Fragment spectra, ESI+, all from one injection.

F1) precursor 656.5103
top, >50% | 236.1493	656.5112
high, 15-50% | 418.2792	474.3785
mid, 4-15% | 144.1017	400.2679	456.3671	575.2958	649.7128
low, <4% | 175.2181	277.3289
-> C37H70NO8+; most likely C37H69NO8 as [M+H]+. No structure assigned. Confidence 0.75. It comes off at 7.6 min.

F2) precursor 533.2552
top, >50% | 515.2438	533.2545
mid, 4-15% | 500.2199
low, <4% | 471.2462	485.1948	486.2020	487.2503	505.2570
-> Precursor loses H2O to 515.2438. C33H33N4O3+; most likely C33H32N4O3 as [M+H]+. No structure assigned. Class: Tetrapyrroles and derivatives. Confidence 0.80. It comes off at 7.7 min.

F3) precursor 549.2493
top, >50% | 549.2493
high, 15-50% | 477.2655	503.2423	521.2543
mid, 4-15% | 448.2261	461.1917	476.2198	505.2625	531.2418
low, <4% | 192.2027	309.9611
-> Precursor loses CO to 521.2543, CH2O2 to 503.2423. Best ion formula, uncertain: C33H33N4O4+. Confidence 0.58. It comes off at 7.8 min.
Candidates for C33H32N4O4 [M+H]+, with the chance of each: C=Cc1c(C)c2cc3nc4c5c6[nH]c(cc7nc(cc1[nH]2)C(C)=C7CC)c(C)c6C(=O)OC5(O)C(=O)CCC4C3C (0.09) | C=CC1=C(C)c2cc3[nH]c(c4c5[nH]c(cc6nc(cc1n2)C(C)=C6CC)c(C)c5C(=O)OC4=O)C(CCC=O)C3C (in silico) (0.05) | other (0.86)

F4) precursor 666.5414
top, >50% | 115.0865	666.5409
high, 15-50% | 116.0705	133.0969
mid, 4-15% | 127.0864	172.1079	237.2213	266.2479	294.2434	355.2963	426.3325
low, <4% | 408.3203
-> Best ion formula, uncertain: C38H72N3O6+. Confidence 0.61. It comes off at 8.9 min.

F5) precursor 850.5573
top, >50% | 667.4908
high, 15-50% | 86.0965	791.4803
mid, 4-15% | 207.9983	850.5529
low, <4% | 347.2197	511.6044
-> Precursor loses C3H9N to 791.4803. Fragments: 791.4803 C42H73NaO10P+, 207.9983 C3H8NNaO6P+, 86.0965 C5H12N+. Best ion formula, uncertain: C45H82NNaO10P+. It comes off at 8.5 min.

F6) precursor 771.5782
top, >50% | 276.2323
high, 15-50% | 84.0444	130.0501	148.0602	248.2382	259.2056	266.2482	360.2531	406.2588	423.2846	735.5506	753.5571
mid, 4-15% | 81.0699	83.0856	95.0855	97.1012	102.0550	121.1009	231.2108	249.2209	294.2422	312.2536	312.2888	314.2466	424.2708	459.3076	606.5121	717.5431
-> Fragment formulas: 735.5506 C42H75N2O8+, 276.2323 C18H30NO+, 248.2382 C17H30N+, 148.0602 C5H10NO4+, 130.0501 C5H8NO3+, 84.0444 C4H6NO+. C42H79N2O10+; most likely C42H78N2O10 as [M+H]+. No structure assigned. Confidence 0.80. It comes off at 9.3 min.

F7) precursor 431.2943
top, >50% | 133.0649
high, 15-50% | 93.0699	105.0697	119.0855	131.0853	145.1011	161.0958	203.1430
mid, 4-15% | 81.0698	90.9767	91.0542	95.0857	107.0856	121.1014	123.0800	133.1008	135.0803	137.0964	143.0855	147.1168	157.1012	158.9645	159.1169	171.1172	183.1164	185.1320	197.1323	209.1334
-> C30H39O2+; most likely C30H38O2 as [M+H]+. No structure assigned. Confidence 0.79. It comes off at 7.9 min.
Candidates for C30H38O2 [M+H]+, with the chance of each: CC(C=O)=CC=CC(C)=CC=CC=C(C)C=CC=C(C)C=CC1=C(C)C(=O)CCC1(C)C (in silico) (0.14) | other (0.86)

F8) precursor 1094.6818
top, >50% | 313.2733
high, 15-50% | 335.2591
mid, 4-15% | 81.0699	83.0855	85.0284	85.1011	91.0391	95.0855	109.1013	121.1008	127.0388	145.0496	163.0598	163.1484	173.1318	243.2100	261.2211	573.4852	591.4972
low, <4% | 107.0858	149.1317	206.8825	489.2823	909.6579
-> Low-mass fragments fit 109.1013 C8H13+, 95.0855 C7H11+, 91.0391 C3H7O3+, 85.0284 C4H5O2+, 81.0699 C6H9+. No confident formula. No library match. It comes off at 9.2 min.

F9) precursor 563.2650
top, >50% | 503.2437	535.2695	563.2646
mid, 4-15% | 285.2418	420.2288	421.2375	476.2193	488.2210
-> Precursor loses CO to 535.2695, C2H4O2 to 503.2437. Best ion formula, uncertain: C34H35N4O4+. Confidence 0.82. It comes off at 8.9 min.
Candidates for C34H34N4O4 [M+H]+, with the chance of each: C=CC1=C(C)c2cc3[nH]c(cc4nc(cc5[nH]c(cc1n2)c(C)c5CCC(=O)O)C(CCOC=O)=C4C)c(C)c3C=C (0.20) | other (0.80)

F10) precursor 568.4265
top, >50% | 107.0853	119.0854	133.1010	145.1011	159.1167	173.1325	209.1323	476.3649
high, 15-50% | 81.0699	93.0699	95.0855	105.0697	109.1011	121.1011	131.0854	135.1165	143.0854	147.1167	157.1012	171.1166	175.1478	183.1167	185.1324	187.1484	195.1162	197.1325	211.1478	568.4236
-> Best ion formula, uncertain: C40H55O2+. The selected precursor is its M+1 isotope peak. Confidence 0.62. It comes off at 9.5 min.

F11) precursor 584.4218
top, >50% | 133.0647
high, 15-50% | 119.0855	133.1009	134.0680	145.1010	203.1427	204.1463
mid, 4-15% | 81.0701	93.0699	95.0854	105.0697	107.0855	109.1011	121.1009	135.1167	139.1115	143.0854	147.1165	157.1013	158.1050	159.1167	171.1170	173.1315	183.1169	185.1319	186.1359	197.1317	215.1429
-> Best ion formula, uncertain: C40H55O3+. The selected precursor is its M+1 isotope peak. Confidence 0.83. It comes off at 8.7 min.

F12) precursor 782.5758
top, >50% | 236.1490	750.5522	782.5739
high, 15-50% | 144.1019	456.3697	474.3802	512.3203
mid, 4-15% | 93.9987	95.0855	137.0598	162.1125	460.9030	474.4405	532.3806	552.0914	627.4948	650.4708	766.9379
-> Precursor loses CH4O to 750.5522. Low-mass fragments fit 162.1125 C7H16NO3+, 144.1019 C7H14NO2+, 95.0855 C7H11+. No confident formula. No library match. It comes off at 8.6 min.

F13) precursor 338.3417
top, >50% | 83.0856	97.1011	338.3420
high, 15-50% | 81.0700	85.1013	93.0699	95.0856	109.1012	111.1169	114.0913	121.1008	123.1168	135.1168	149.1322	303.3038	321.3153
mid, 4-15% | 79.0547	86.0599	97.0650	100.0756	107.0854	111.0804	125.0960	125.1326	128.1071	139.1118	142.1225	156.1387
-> Precursor loses NH3 to 321.3153, H2O + NH3 to 303.3038. C22H44NO+; most likely C22H43NO as [M+H]+. No structure assigned. Confidence 0.97. It comes off at 9.1 min.

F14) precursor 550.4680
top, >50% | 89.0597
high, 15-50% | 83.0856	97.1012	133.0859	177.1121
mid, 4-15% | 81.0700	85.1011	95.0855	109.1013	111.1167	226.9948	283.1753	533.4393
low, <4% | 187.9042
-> Precursor loses NH3 to 533.4393. Tentatively CCCCCCCCC=CCCCCCCCCOCCOCCOCCOCCOCCOCCO or a related isomer (C30H60O7, [M+NH4]+). Confidence 0.57. It comes off at 8.3 min.
Candidates for C30H60O7 [M+NH4]+, with the chance of each: CCCCCCCCC=CCCCCCCCCOCCOCCOCCOCCOCCOCCO (0.57) | other (0.43)

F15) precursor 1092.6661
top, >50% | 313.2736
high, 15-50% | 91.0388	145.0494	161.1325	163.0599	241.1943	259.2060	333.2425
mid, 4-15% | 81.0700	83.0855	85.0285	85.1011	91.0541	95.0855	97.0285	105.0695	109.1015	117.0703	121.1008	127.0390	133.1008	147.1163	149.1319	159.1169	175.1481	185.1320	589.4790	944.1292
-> Low-mass fragments fit 161.1325 C12H17+, 95.0855 C7H11+, 91.0388 C3H7O3+, 85.0285 C4H5O2+, 81.0700 C6H9+. No confident formula. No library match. It comes off at 8.5 min.

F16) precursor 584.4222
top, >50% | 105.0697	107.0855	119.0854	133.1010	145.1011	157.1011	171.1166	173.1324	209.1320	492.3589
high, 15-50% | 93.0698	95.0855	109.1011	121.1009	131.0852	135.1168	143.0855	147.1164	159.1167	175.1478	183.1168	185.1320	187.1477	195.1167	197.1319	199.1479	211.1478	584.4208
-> Low-mass fragments fit 171.1166 C13H15+, 157.1011 C12H13+, 145.1011 C11H13+, 133.1010 C10H13+, 119.0854 C9H11+. Tentative formulas, best first: C36H59NO3P+, score 0.11. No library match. It comes off at 8.1 min.

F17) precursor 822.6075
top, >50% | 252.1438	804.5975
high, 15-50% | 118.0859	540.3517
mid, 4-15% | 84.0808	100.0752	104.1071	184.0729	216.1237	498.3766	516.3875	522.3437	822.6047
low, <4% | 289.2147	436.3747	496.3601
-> Precursor loses H2O to 804.5975. Low-mass fragments fit 118.0859 C5H12NO2+, 84.0808 C5H10N+. No confident formula. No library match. It comes off at 8.9 min.

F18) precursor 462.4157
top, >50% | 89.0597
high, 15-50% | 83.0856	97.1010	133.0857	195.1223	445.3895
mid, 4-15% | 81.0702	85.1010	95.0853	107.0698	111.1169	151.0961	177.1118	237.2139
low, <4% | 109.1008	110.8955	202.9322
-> Precursor loses NH3 to 445.3895. Fragment formulas: 445.3895 C26H53O5+, 195.1223 C8H19O5+, 97.1010 C7H13+. Tentatively 2-[2-[2-(2-octadec-9-enoxyethoxy)ethoxy]ethoxy]ethanol, CCCCCCCCC=CCCCCCCCCOCCOCCOCCOCCO or a related isomer (C26H52O5, [M+NH4]+). Confidence 0.63. It comes off at 8.4 min.
Candidates for C26H52O5 [M+NH4]+, with the chance of each: 2-[2-[2-(2-octadec-9-enoxyethoxy)ethoxy]ethoxy]ethanol, CCCCCCCCC=CCCCCCCCCOCCOCCOCCOCCO (0.63) | other (0.37)

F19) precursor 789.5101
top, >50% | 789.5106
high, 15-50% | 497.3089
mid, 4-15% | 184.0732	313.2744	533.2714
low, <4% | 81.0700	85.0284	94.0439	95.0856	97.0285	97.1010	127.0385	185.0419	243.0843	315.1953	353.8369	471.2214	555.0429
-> Low-mass fragments fit 97.1010 C7H13+, 97.0285 C5H5O2+, 95.0856 C7H11+, 85.0284 C4H5O2+, 81.0700 C6H9+. No confident formula. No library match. It comes off at 8.7 min.

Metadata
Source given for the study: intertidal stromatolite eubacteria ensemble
MS platform: Q Exactive
Preparation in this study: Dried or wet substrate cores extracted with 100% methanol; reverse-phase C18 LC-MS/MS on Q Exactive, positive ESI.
Sample: method: C18 reverse phase, positive ESI, Q Exactive; time: day 1; material: stromatolite substrate core; core depth: bottom; extract: methanol (100%); setting: Lower of pool
Title: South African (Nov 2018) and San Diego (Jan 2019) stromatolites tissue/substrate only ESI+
